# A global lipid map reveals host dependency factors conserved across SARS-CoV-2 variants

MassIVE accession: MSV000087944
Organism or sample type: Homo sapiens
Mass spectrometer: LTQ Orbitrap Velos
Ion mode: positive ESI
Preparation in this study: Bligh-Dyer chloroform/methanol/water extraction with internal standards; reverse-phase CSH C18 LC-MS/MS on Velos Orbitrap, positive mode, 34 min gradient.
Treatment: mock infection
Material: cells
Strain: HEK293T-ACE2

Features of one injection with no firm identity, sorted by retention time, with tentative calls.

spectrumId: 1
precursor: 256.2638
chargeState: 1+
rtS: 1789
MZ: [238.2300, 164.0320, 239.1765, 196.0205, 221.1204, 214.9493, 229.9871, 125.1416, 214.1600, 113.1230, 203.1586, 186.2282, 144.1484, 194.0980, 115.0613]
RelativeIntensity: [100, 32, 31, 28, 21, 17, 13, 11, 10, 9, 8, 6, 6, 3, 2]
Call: Ion formula C16H34NO+; adduct and structure open. Some main peaks are unassigned, so the spectrum may be mixed.

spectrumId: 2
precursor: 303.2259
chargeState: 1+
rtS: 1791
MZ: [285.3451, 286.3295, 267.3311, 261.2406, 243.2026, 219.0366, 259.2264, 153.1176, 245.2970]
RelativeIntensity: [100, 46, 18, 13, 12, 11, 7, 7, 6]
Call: Best ion formula, uncertain: C13H32N2NaO4+. Another ion of the same compound would help confirm this. Some main peaks are unassigned, so the spectrum may be mixed.

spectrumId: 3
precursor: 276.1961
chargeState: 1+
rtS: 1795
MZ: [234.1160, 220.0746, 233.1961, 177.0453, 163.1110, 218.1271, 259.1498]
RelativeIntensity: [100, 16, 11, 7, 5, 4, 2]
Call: Best ion formula, uncertain: C17H26NO2+. Some main peaks are unassigned, so the spectrum may be mixed.

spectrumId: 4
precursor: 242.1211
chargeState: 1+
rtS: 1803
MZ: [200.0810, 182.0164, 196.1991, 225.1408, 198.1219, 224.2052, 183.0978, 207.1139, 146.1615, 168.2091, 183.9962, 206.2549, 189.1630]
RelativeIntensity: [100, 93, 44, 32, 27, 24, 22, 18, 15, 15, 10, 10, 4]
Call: Best ion formula, uncertain: C12H20NO2S+. A better scan would help confirm this. Some main peaks are unassigned, so the spectrum may be mixed.

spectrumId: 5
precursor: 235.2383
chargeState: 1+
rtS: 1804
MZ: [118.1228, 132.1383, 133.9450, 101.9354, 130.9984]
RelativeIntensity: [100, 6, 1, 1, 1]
ion: ["C6H16NO+", "C7H18NO+", null, null, null]
Call: Best ion formula, uncertain: C12H31N2O2+. Confidence 0.76.

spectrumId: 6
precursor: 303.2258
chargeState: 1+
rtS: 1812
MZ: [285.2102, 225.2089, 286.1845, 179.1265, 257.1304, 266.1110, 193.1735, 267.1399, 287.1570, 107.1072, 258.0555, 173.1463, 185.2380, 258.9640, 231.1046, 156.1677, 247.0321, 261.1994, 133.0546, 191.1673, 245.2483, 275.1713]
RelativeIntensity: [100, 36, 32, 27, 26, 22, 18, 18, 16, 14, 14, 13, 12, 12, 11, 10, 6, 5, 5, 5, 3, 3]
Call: Best ion formula, uncertain: C13H32N2NaO4+. Another ion of the same compound would help confirm this. Some main peaks are unassigned, so the spectrum may be mixed.

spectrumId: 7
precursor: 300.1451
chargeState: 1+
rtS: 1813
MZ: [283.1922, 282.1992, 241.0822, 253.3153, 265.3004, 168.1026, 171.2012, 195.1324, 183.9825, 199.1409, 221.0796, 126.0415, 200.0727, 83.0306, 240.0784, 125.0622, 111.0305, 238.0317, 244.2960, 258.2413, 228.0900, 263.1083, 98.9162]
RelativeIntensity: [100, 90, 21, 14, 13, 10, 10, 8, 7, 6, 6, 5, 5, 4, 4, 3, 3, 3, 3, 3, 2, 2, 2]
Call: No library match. Formula: undetermined. Precursor loses C5H8O4 to 168.1026. By mass alone: 168.1026 C9H14NO2+.

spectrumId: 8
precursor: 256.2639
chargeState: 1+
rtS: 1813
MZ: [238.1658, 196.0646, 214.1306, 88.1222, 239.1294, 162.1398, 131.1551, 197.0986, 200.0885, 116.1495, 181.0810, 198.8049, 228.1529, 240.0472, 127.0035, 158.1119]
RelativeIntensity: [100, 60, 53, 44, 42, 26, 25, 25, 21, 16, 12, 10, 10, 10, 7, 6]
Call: Best ion formula, uncertain: C16H34NO+. A better scan would help confirm this. Some main peaks are unassigned, so the spectrum may be mixed.

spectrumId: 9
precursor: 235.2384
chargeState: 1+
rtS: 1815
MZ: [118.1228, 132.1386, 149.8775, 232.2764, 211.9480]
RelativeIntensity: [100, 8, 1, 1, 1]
ion: ["C6H16NO+", "C7H18NO+", null, null, null]
Call: Best ion formula, uncertain: C12H31N2O2+. Confidence 0.81.

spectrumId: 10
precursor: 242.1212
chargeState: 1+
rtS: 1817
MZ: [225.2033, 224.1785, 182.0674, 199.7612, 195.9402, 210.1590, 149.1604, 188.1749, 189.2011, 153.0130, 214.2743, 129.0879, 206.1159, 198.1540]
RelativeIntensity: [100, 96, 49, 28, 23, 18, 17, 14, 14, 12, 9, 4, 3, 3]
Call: Best ion formula, uncertain: C12H20NO2S+. A better scan would help confirm this. Some main peaks are unassigned, so the spectrum may be mixed.

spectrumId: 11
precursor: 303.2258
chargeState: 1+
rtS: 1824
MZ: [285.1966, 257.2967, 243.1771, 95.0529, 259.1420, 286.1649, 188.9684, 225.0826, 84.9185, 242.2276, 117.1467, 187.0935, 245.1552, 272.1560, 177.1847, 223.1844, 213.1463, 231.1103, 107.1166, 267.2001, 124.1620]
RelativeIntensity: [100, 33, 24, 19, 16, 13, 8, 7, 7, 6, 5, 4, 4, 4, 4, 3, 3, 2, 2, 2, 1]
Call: Best ion formula, uncertain: C13H32N2NaO4+. Another ion of the same compound would help confirm this. Some main peaks are unassigned, so the spectrum may be mixed.

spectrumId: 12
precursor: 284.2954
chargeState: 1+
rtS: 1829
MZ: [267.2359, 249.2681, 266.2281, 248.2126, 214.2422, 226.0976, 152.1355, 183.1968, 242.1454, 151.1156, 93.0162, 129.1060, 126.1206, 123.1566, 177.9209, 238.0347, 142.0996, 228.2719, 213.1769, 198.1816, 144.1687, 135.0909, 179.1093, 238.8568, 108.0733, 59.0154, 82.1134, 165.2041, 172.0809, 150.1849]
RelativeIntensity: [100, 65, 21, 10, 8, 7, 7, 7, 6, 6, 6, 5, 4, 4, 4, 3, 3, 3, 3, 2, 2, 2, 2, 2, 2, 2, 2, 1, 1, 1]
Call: Best ion formula, uncertain: C18H38NO+. Some main peaks are unassigned, so the spectrum may be mixed.

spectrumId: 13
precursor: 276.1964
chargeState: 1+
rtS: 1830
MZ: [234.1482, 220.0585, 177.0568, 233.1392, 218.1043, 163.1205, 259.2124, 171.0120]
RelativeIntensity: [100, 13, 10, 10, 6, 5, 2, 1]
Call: Ion formula C17H26NO2+; adduct and structure open. A better scan would help confirm this.

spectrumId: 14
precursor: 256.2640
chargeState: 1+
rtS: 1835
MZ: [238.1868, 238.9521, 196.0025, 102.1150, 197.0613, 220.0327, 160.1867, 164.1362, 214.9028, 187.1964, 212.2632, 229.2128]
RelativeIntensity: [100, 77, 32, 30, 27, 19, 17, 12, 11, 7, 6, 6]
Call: Best ion formula, uncertain: C16H34NO+. A better scan would help confirm this. Some main peaks are unassigned, so the spectrum may be mixed.

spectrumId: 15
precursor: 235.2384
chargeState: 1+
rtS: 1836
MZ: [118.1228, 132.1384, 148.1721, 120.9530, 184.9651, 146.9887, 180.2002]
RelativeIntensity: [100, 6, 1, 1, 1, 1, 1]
ion: ["C6H16NO+", "C7H18NO+", null, null, null, null, null]
Call: Best ion formula, uncertain: C12H31N2O2+. Confidence 0.65.

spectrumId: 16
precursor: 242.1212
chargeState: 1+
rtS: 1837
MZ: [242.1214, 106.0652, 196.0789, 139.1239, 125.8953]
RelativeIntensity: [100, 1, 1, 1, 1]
ion: ["precursor", "C7H8N+", "C10H14NOS+ (loss of C2H6O)", null, null]
Call: Best ion formula, uncertain: C12H20NO2S+. Confidence 0.61.
